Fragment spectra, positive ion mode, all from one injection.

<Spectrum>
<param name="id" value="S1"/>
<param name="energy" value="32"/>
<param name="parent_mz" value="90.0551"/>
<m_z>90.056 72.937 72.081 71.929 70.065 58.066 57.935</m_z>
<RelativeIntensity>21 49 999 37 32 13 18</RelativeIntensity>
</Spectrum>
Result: Best ion formula, uncertain: C3H8NO2+. A better scan would help confirm this. Some main peaks are unassigned, so the spectrum may be mixed. The spectrum may be mixed. Elutes at 5.7 min.

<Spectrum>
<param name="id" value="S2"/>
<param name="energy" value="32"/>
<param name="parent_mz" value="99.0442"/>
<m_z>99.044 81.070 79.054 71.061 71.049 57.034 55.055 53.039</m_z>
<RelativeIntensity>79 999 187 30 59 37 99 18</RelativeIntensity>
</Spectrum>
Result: Best ion formula, uncertain: C5H7O2+. A better scan would help confirm this. The spectrum may be mixed. Elutes at 5.7 min.

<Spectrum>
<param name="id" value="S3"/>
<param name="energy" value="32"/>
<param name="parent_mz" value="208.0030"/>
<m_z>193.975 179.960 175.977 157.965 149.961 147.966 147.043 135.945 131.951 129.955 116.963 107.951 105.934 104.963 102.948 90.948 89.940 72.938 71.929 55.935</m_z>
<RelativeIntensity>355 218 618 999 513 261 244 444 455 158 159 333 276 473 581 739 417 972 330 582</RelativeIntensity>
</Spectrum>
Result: Reads as inorganic or metal-containing ion. Elutes at 5.7 min.

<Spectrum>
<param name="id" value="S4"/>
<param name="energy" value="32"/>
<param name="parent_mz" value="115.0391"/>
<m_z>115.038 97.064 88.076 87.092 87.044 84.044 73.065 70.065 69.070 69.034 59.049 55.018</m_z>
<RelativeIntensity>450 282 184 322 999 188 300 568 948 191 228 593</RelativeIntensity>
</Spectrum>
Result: Losses from the precursor: CO to 87.044, C2H4O2 to 55.018. By mass alone: 87.044 C4H7O2+, 69.034 C4H5O+, 59.049 C3H7O+, 55.018 C3H3O+. Formula: undetermined. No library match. The spectrum may be mixed. Elutes at 5.7 min.

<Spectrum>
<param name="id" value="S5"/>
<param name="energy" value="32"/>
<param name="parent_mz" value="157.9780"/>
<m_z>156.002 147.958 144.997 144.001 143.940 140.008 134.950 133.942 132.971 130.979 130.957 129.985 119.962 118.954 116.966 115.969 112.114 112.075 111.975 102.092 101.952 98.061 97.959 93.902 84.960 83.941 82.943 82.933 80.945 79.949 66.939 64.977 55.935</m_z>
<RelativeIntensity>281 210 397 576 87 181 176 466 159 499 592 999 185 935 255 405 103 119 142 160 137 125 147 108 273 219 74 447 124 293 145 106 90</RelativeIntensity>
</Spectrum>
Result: Reads as inorganic or metal-containing ion. The spectrum may be mixed. Elutes at 5.7 min.

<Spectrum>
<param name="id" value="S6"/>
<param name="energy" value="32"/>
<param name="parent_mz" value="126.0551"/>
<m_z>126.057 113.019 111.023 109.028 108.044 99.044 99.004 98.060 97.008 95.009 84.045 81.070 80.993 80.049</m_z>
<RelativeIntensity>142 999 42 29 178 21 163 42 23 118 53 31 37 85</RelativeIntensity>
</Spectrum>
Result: Best ion formula, uncertain: C6H8NO2+. Some main peaks are unassigned, so the spectrum may be mixed. The spectrum may be mixed. Elutes at 5.7 min.

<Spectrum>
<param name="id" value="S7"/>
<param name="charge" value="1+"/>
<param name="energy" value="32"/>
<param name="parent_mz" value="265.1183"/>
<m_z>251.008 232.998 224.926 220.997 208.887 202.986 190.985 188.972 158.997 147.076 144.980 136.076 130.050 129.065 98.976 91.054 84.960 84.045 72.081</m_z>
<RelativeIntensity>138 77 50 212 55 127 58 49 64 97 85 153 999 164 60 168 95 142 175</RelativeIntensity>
<label>"" "" "" "" "" "" "" "" "" "C5H11N2O3+" "" "C8H10NO+" "C5H8NO3+" "C5H9N2O2+" "" "C7H7+" "" "C4H6NO+" "C4H10N+"</label>
</Spectrum>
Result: Tentatively Phenylacetylglutamine, NC(=O)CCC(NC(=O)Cc1ccccc1)C(=O)O (C13H16N2O4, [M+H]+). Class: Carboxylic acids and derivatives. Elutes at 5.7 min.
Candidates for C13H16N2O4 [M+H]+, with the chance of each: Phenylacetylglutamine, NC(=O)CCC(NC(=O)Cc1ccccc1)C(=O)O, p=65% | none of these, p=35%

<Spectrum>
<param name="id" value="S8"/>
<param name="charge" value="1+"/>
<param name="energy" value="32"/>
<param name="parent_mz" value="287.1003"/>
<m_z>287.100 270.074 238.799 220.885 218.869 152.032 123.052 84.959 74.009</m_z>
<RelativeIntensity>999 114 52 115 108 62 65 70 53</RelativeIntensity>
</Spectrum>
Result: The ion is C13H16N2NaO4+. Elutes at 5.7 min.

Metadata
Organism or sample type: Homo sapiens
Instrument: Thermo Q Exactive HF-X Orbitrap
Run type: standard
Material: NIST SRM 1950 blood plasma
Sample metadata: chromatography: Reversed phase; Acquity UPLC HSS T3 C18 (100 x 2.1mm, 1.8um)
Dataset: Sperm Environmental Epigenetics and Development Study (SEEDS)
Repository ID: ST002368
